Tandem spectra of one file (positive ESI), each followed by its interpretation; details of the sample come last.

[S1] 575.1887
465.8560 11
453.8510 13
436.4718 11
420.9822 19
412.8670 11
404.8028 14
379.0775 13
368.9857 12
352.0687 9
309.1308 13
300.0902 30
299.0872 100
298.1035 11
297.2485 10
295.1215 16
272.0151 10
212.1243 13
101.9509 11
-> Tentative composition C30H32NaO10+. Retention 2.9 min.

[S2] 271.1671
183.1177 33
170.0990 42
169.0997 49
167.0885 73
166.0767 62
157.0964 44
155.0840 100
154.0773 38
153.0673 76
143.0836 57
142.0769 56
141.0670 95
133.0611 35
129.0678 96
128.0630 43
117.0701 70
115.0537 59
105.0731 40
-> Ion C18H23O2+, likely [M+H]+ of C18H22O2; structure open. Much of the strong signal is not assigned to this ion. Retention 5.6 min.

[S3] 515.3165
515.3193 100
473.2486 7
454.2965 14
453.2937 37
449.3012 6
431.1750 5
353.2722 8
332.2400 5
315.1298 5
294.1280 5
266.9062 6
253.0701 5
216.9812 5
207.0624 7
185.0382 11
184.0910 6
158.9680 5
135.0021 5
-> Tentative composition C25H48NaO9+. This ion alone may not settle the call. Retention 6.6 min.

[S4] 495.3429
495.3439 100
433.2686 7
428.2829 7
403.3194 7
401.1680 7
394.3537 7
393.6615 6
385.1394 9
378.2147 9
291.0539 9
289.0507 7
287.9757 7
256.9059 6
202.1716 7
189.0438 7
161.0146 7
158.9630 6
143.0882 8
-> Tentative composition C30H48NaO4+. This ion alone may not settle the call. Retention 7.0 min.

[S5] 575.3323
555.2263 10
365.1879 10
306.1079 9
300.1635 17
299.1603 100
231.1021 13 C14H15O3+
226.9548 11
218.1608 16
217.1577 100
200.9504 11
199.1405 10
190.1231 11
173.1284 11
167.0833 9
158.9602 10
147.1201 12
135.1155 31
109.1012 10 C8H13+
-> Tentative composition C34H48NaO6+. This scan alone may not settle the call. Estimated probability 0.87. Retention 7.1 min.

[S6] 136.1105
136.1120 48 C9H14N+ precursor
134.0958 15
133.0919 17
122.0905 17
121.0876 100
120.0818 28 C8H10N+ (loss of CH4)
119.0552 19
110.0992 14
107.0736 17
106.0629 17 C7H8N+ (loss of C2H6)
103.0491 16
92.0616 12
91.0542 19 C7H7+ (loss of C2H7N)
-> Tentative composition C9H14N+. Estimated probability 0.79. Retention 8.3 min.

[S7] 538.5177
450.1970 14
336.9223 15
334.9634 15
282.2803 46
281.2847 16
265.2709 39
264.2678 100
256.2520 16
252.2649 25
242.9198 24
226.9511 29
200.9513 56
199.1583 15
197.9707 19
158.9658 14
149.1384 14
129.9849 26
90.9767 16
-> Likely the lipid Cer 34:1;O2 (C34H67NO3, [M+H]+). Much of the strong signal is not assigned to this ion. Retention 11.3 min.

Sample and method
Organism listed for the study: Scleractinia
MS platform: maXis
Preparation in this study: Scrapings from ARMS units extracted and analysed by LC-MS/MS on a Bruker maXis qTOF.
Material: ARMS unit scrapings
Method: maXis qTOF LC-MS
Setting: coral reef with pH gradient, Papua New Guinea
Dataset: Papua New Guinea pH gradient ARMS
